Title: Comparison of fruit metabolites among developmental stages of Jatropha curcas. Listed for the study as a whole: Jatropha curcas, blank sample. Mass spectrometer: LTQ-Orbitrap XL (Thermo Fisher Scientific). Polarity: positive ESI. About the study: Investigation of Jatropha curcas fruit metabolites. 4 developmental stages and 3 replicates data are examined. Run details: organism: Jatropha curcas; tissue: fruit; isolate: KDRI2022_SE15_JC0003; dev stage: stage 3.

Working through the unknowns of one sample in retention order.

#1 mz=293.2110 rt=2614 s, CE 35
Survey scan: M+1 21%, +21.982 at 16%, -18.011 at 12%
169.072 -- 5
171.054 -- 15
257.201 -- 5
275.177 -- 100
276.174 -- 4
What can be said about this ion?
Best ion formula, uncertain: C18H29O3+. A better scan would help confirm this. Some main peaks are unassigned, so the spectrum may be mixed.

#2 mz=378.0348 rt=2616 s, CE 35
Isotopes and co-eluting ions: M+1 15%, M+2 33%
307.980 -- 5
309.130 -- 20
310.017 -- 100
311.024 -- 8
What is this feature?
Reads as inorganic or metal-containing ion. A better scan would help confirm this. Estimated probability 0.78.

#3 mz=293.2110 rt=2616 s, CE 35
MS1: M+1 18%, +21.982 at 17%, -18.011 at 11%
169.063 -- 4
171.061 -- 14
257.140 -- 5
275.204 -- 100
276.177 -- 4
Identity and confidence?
Best ion formula, uncertain: C18H29O3+. A better scan would help confirm this.

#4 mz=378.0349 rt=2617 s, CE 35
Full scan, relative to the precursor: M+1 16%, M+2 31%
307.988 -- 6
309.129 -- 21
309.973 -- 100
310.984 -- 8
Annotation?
Reads as inorganic or metal-containing ion. Estimated probability 0.80.

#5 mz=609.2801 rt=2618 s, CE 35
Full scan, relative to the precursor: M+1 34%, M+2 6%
195.057 -- 18 <C12H7N2O+>
366.325 -- 15
369.239 -- 9
397.222 -- 60
398.247 -- 100 <C28H32NO+>
436.353 -- 13
437.229 -- 11
448.204 -- 73
449.216 -- 92
578.291 -- 36
Annotation?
[M+H]+ of C33H40N2O9; best candidate, uncertain: Reserpine, COC(=O)C1C2CC3c4[nH]c5cc(OC)ccc5c4CCN3CC2CC(OC(=O)c2cc(OC)c(OC)c(OC)c2)C1OC. A better scan would help confirm this. Estimated probability 0.58.
Candidates for C33H40N2O9 [M+H]+, with the chance of each: Reserpine, COC(=O)C1C2CC3c4[nH]c5cc(OC)ccc5c4CCN3CC2CC(OC(=O)c2cc(OC)c(OC)c(OC)c2)C1OC (58%); Methoserpidine, COC(=O)C1C2CC3c4[nH]c5ccc(OC)cc5c4CCN3CC2CC(OC(=O)c2cc(OC)c(OC)c(OC)c2)C1OC (5%); other (37%)

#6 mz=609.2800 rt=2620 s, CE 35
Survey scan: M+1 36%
195.049 -- 17 <C6H11O7+>
366.216 -- 13
369.216 -- 11
397.189 -- 61
398.284 -- 100 <C29H36N+>
436.184 -- 12
437.253 -- 12
448.231 -- 73
449.246 -- 97
578.248 -- 34
What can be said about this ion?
[M+H]+ of C33H40N2O9; best candidate, uncertain: Reserpine, COC(=O)C1C2CC3c4[nH]c5cc(OC)ccc5c4CCN3CC2CC(OC(=O)c2cc(OC)c(OC)c(OC)c2)C1OC. A better scan would help confirm this. Estimated probability 0.58.
Candidates for C33H40N2O9 [M+H]+, with the chance of each: Reserpine, COC(=O)C1C2CC3c4[nH]c5cc(OC)ccc5c4CCN3CC2CC(OC(=O)c2cc(OC)c(OC)c(OC)c2)C1OC (58%); Methoserpidine, COC(=O)C1C2CC3c4[nH]c5ccc(OC)cc5c4CCN3CC2CC(OC(=O)c2cc(OC)c(OC)c(OC)c2)C1OC (5%); other (37%)

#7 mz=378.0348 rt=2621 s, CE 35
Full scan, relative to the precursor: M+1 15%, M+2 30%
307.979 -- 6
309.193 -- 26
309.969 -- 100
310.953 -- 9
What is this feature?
Reads as inorganic or metal-containing ion. Estimated probability 0.80.

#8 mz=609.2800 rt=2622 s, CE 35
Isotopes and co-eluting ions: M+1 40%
195.087 -- 16 <C7H15O6+>
366.244 -- 11 <C24H32NO2+>
369.233 -- 9 <C26H29N2+>
397.240 -- 49
398.182 -- 100 <C19H28NO8+>
437.122 -- 11 <C24H21O8+>
448.198 -- 54 <C23H30NO8+>
449.218 -- 98
577.790 -- 10
578.449 -- 25
Best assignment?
[M+H]+ of C33H40N2O9; best candidate, uncertain: Reserpine, COC(=O)C1C2CC3c4[nH]c5cc(OC)ccc5c4CCN3CC2CC(OC(=O)c2cc(OC)c(OC)c(OC)c2)C1OC. A better scan would help confirm this. Estimated probability 0.52.
Candidates for C33H40N2O9 [M+H]+, with the chance of each: Reserpine, COC(=O)C1C2CC3c4[nH]c5cc(OC)ccc5c4CCN3CC2CC(OC(=O)c2cc(OC)c(OC)c(OC)c2)C1OC (52%); Methoserpidine, COC(=O)C1C2CC3c4[nH]c5ccc(OC)cc5c4CCN3CC2CC(OC(=O)c2cc(OC)c(OC)c(OC)c2)C1OC (4%); other (44%)

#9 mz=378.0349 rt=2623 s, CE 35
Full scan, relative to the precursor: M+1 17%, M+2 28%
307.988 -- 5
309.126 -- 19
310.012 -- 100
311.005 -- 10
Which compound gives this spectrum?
Reads as inorganic or metal-containing ion. A better scan would help confirm this. Estimated probability 0.78.

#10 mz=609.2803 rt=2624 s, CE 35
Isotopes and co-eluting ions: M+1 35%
195.111 -- 19 <C10H15N2O2+>
366.248 -- 14
369.164 -- 9 <C17H25N2O7+>
397.243 -- 67
398.245 -- 100
436.148 -- 12
437.170 -- 13 <C24H25N2O6+>
448.284 -- 73 <C29H38NO3+>
449.222 -- 97 <C30H29N2O2+>
578.257 -- 34
Annotation?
[M+H]+ of C33H40N2O9; best candidate, uncertain: Reserpine, COC(=O)C1C2CC3c4[nH]c5cc(OC)ccc5c4CCN3CC2CC(OC(=O)c2cc(OC)c(OC)c(OC)c2)C1OC. A better scan would help confirm this. Estimated probability 0.52.
Candidates for C33H40N2O9 [M+H]+, with the chance of each: Reserpine, COC(=O)C1C2CC3c4[nH]c5cc(OC)ccc5c4CCN3CC2CC(OC(=O)c2cc(OC)c(OC)c(OC)c2)C1OC (52%); Methoserpidine, COC(=O)C1C2CC3c4[nH]c5ccc(OC)cc5c4CCN3CC2CC(OC(=O)c2cc(OC)c(OC)c(OC)c2)C1OC (4%); other (44%)

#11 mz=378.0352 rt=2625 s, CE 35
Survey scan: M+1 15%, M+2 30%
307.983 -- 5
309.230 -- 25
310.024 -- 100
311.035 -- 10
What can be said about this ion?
Reads as inorganic or metal-containing ion. A better scan would help confirm this. Estimated probability 0.78.

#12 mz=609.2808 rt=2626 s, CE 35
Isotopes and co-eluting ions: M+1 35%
195.047 -- 18
365.271 -- 10
366.268 -- 16
369.200 -- 9 <C18H29N2O6+>
397.209 -- 53
398.301 -- 98
437.221 -- 10
448.185 -- 58
449.232 -- 100
578.304 -- 35
Annotation?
[M+H]+ of C33H40N2O9; best candidate, uncertain: Reserpine, COC(=O)C1C2CC3c4[nH]c5cc(OC)ccc5c4CCN3CC2CC(OC(=O)c2cc(OC)c(OC)c(OC)c2)C1OC. A better scan would help confirm this. Estimated probability 0.52.
Candidates for C33H40N2O9 [M+H]+, with the chance of each: Reserpine, COC(=O)C1C2CC3c4[nH]c5cc(OC)ccc5c4CCN3CC2CC(OC(=O)c2cc(OC)c(OC)c(OC)c2)C1OC (52%); Methoserpidine, COC(=O)C1C2CC3c4[nH]c5ccc(OC)cc5c4CCN3CC2CC(OC(=O)c2cc(OC)c(OC)c(OC)c2)C1OC (19%); other (29%)

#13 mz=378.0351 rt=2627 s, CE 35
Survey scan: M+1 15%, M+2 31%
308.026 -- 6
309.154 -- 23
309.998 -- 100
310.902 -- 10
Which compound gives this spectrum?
Reads as inorganic or metal-containing ion. A better scan would help confirm this. Estimated probability 0.78.

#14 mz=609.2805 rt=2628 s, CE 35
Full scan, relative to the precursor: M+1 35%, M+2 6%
195.025 -- 16
365.234 -- 9 <C21H33O5+>
366.270 -- 12
397.202 -- 57 <C24H29O5+>
398.248 -- 100 <C28H32NO+>
436.201 -- 11
437.158 -- 11
448.341 -- 67
449.255 -- 89
578.328 -- 30
Identity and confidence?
[M+H]+ of C33H40N2O9; best candidate, uncertain: Reserpine, COC(=O)C1C2CC3c4[nH]c5cc(OC)ccc5c4CCN3CC2CC(OC(=O)c2cc(OC)c(OC)c(OC)c2)C1OC. A better scan would help confirm this. Estimated probability 0.52.
Candidates for C33H40N2O9 [M+H]+, with the chance of each: Reserpine, COC(=O)C1C2CC3c4[nH]c5cc(OC)ccc5c4CCN3CC2CC(OC(=O)c2cc(OC)c(OC)c(OC)c2)C1OC (52%); Methoserpidine, COC(=O)C1C2CC3c4[nH]c5ccc(OC)cc5c4CCN3CC2CC(OC(=O)c2cc(OC)c(OC)c(OC)c2)C1OC (15%); COC(=O)C1=C(OC)C(OC(=O)c2cc(OC)c(OC)c(OC)c2)CC2CN3CCC4c5ccc(OC)cc5NC4C3CC12 (5%); other (28%)

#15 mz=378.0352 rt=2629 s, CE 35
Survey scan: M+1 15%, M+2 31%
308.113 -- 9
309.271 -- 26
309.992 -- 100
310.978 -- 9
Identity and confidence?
Reads as inorganic or metal-containing ion. A better scan would help confirm this. Estimated probability 0.78.

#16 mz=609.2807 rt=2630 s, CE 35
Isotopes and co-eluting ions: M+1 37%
195.105 -- 16
366.273 -- 13
369.290 -- 10
397.213 -- 52
398.258 -- 97
436.280 -- 8
437.223 -- 11
448.255 -- 54
449.257 -- 100
578.241 -- 35 <C32H36NO9+ (loss of CH5N)>
Best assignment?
[M+H]+ of C33H40N2O9; best candidate, uncertain: Reserpine, COC(=O)C1C2CC3c4[nH]c5cc(OC)ccc5c4CCN3CC2CC(OC(=O)c2cc(OC)c(OC)c(OC)c2)C1OC. Estimated probability 0.56.
Candidates for C33H40N2O9 [M+H]+, with the chance of each: Reserpine, COC(=O)C1C2CC3c4[nH]c5cc(OC)ccc5c4CCN3CC2CC(OC(=O)c2cc(OC)c(OC)c(OC)c2)C1OC (56%); other (44%)

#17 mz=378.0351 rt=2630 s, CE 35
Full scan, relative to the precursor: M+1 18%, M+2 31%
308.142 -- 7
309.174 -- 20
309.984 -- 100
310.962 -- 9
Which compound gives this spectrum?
Reads as inorganic or metal-containing ion. Estimated probability 0.65.

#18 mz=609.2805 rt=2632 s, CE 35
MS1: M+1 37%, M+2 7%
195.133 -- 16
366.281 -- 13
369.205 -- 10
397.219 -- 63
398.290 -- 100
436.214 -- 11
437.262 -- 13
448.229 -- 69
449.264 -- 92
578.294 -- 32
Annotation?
Best ion formula, uncertain: C33H41N2O9+.

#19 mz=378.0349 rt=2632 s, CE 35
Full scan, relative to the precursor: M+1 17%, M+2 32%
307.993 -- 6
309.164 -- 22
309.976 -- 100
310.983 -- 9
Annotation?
Reads as inorganic or metal-containing ion. Estimated probability 0.80.

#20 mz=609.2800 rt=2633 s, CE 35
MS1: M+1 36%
195.042 -- 15 <C13H7O2+>
365.243 -- 8 <C20H33N2O4+>
366.229 -- 12 <C20H32NO5+>
369.250 -- 8
397.229 -- 48 <C27H29N2O+>
398.247 -- 100 <C28H32NO+>
437.263 -- 12
448.231 -- 53
449.204 -- 94
578.277 -- 32
Annotation?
[M+H]+ of C33H40N2O9; best candidate, uncertain: Reserpine, COC(=O)C1C2CC3c4[nH]c5cc(OC)ccc5c4CCN3CC2CC(OC(=O)c2cc(OC)c(OC)c(OC)c2)C1OC. A better scan would help confirm this. Estimated probability 0.52.
Candidates for C33H40N2O9 [M+H]+, with the chance of each: Reserpine, COC(=O)C1C2CC3c4[nH]c5cc(OC)ccc5c4CCN3CC2CC(OC(=O)c2cc(OC)c(OC)c(OC)c2)C1OC (52%); Methoserpidine, COC(=O)C1C2CC3c4[nH]c5ccc(OC)cc5c4CCN3CC2CC(OC(=O)c2cc(OC)c(OC)c(OC)c2)C1OC (4%); other (44%)

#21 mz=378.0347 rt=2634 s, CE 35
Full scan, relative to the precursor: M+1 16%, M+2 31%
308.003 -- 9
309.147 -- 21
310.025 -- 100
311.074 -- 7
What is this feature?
Reads as inorganic or metal-containing ion. A better scan would help confirm this. Estimated probability 0.78.

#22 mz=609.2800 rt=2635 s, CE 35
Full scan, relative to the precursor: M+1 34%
195.102 -- 16 <C11H15O3+>
365.365 -- 9
366.287 -- 16
369.302 -- 11
397.275 -- 60 <C26H37O3+>
398.270 -- 100 <C25H36NO3+>
437.257 -- 13
448.255 -- 66
449.257 -- 95
578.192 -- 37
What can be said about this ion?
[M+H]+ of C33H40N2O9; best candidate, uncertain: Reserpine, COC(=O)C1C2CC3c4[nH]c5cc(OC)ccc5c4CCN3CC2CC(OC(=O)c2cc(OC)c(OC)c(OC)c2)C1OC. A better scan would help confirm this. Estimated probability 0.52.
Candidates for C33H40N2O9 [M+H]+, with the chance of each: Reserpine, COC(=O)C1C2CC3c4[nH]c5cc(OC)ccc5c4CCN3CC2CC(OC(=O)c2cc(OC)c(OC)c(OC)c2)C1OC (52%); Methoserpidine, COC(=O)C1C2CC3c4[nH]c5ccc(OC)cc5c4CCN3CC2CC(OC(=O)c2cc(OC)c(OC)c(OC)c2)C1OC (6%); other (42%)

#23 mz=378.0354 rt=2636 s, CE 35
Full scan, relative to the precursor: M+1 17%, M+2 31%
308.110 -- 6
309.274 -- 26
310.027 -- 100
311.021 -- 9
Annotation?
Reads as inorganic or metal-containing ion. A better scan would help confirm this. Estimated probability 0.78.

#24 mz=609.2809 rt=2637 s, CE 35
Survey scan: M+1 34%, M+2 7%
195.064 -- 19 <C10H11O4+>
365.252 -- 10
366.211 -- 13 <C16H32NO8+>
369.199 -- 11
397.194 -- 63
398.197 -- 100 <C23H28NO5+>
437.184 -- 14
448.208 -- 65
449.195 -- 100
578.268 -- 37
What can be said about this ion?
[M+H]+ of C33H40N2O9; best candidate, uncertain: Reserpine, COC(=O)C1C2CC3c4[nH]c5cc(OC)ccc5c4CCN3CC2CC(OC(=O)c2cc(OC)c(OC)c(OC)c2)C1OC. A better scan would help confirm this. Estimated probability 0.53.
Candidates for C33H40N2O9 [M+H]+, with the chance of each: Reserpine, COC(=O)C1C2CC3c4[nH]c5cc(OC)ccc5c4CCN3CC2CC(OC(=O)c2cc(OC)c(OC)c(OC)c2)C1OC (53%); Methoserpidine, COC(=O)C1C2CC3c4[nH]c5ccc(OC)cc5c4CCN3CC2CC(OC(=O)c2cc(OC)c(OC)c(OC)c2)C1OC (18%); other (29%)

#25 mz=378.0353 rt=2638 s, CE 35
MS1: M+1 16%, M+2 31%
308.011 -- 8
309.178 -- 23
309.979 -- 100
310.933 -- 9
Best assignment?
Reads as inorganic or metal-containing ion. Estimated probability 0.80.

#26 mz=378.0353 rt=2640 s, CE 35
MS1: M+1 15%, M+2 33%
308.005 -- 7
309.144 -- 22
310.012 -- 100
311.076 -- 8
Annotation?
Reads as inorganic or metal-containing ion. A better scan would help confirm this. Estimated probability 0.78.

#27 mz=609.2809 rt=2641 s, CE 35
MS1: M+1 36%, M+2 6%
195.042 -- 16
366.284 -- 11
368.273 -- 9
397.222 -- 65 <C21H33O7+>
398.252 -- 100
436.252 -- 10
437.230 -- 11
448.207 -- 70
449.245 -- 98
578.241 -- 36 <C32H36NO9+ (loss of CH5N)>
What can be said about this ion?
Best ion formula, uncertain: C33H41N2O9+. A better scan would help confirm this. Estimated probability 0.76.

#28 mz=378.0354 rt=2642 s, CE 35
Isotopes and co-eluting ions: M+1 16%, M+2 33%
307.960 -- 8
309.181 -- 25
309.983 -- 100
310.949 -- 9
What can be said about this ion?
Reads as inorganic or metal-containing ion. A better scan would help confirm this. Estimated probability 0.78.

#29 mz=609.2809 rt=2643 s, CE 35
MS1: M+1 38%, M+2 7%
195.086 -- 15 <C7H15O6+>
366.295 -- 13
369.305 -- 9
397.229 -- 51 <C27H29N2O+>
398.214 -- 100
436.190 -- 9
437.288 -- 11 <C32H37O+>
448.205 -- 57
449.215 -- 97
578.138 -- 37
What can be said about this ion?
[M+H]+ of C33H40N2O9; best candidate, uncertain: Reserpine, COC(=O)C1C2CC3c4[nH]c5cc(OC)ccc5c4CCN3CC2CC(OC(=O)c2cc(OC)c(OC)c(OC)c2)C1OC. A better scan would help confirm this. Estimated probability 0.52.
Candidates for C33H40N2O9 [M+H]+, with the chance of each: Reserpine, COC(=O)C1C2CC3c4[nH]c5cc(OC)ccc5c4CCN3CC2CC(OC(=O)c2cc(OC)c(OC)c(OC)c2)C1OC (52%); Methoserpidine, COC(=O)C1C2CC3c4[nH]c5ccc(OC)cc5c4CCN3CC2CC(OC(=O)c2cc(OC)c(OC)c(OC)c2)C1OC (6%); other (42%)

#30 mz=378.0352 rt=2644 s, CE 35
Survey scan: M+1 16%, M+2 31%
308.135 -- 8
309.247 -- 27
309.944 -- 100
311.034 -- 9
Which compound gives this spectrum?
Reads as inorganic or metal-containing ion. A better scan would help confirm this. Estimated probability 0.78.

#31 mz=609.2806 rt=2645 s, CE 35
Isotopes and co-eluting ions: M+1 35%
195.048 -- 16 <C6H11O7+>
366.290 -- 13
368.200 -- 9 <C26H26NO+>
369.279 -- 11 <C25H37O2+>
397.207 -- 56
398.259 -- 100
437.215 -- 10
448.258 -- 69
449.252 -- 87
578.301 -- 34
Best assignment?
[M+H]+ of C33H40N2O9; best candidate, uncertain: Reserpine, COC(=O)C1C2CC3c4[nH]c5cc(OC)ccc5c4CCN3CC2CC(OC(=O)c2cc(OC)c(OC)c(OC)c2)C1OC. A better scan would help confirm this. Estimated probability 0.58.
Candidates for C33H40N2O9 [M+H]+, with the chance of each: Reserpine, COC(=O)C1C2CC3c4[nH]c5cc(OC)ccc5c4CCN3CC2CC(OC(=O)c2cc(OC)c(OC)c(OC)c2)C1OC (58%); Methoserpidine, COC(=O)C1C2CC3c4[nH]c5ccc(OC)cc5c4CCN3CC2CC(OC(=O)c2cc(OC)c(OC)c(OC)c2)C1OC (6%); other (36%)

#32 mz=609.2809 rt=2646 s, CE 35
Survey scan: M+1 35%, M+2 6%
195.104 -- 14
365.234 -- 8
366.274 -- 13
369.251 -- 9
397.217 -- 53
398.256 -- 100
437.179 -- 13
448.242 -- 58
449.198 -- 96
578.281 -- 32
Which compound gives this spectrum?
Best ion formula, uncertain: C33H41N2O9+.

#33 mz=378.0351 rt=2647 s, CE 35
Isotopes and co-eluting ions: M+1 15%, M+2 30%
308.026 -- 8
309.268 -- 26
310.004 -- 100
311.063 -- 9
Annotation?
Reads as inorganic or metal-containing ion. A better scan would help confirm this. Estimated probability 0.78.

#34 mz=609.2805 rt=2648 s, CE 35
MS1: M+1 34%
195.096 -- 17 <C6H15N2O5+>
366.300 -- 12
369.262 -- 10
397.217 -- 56
398.259 -- 100
436.192 -- 10
437.206 -- 13 <C25H29N2O5+>
448.259 -- 61
449.231 -- 92
578.271 -- 33
What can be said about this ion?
[M+H]+ of C33H40N2O9; best candidate, uncertain: Reserpine, COC(=O)C1C2CC3c4[nH]c5cc(OC)ccc5c4CCN3CC2CC(OC(=O)c2cc(OC)c(OC)c(OC)c2)C1OC. A better scan would help confirm this. Estimated probability 0.52.
Candidates for C33H40N2O9 [M+H]+, with the chance of each: Reserpine, COC(=O)C1C2CC3c4[nH]c5cc(OC)ccc5c4CCN3CC2CC(OC(=O)c2cc(OC)c(OC)c(OC)c2)C1OC (52%); Methoserpidine, COC(=O)C1C2CC3c4[nH]c5ccc(OC)cc5c4CCN3CC2CC(OC(=O)c2cc(OC)c(OC)c(OC)c2)C1OC (17%); other (31%)
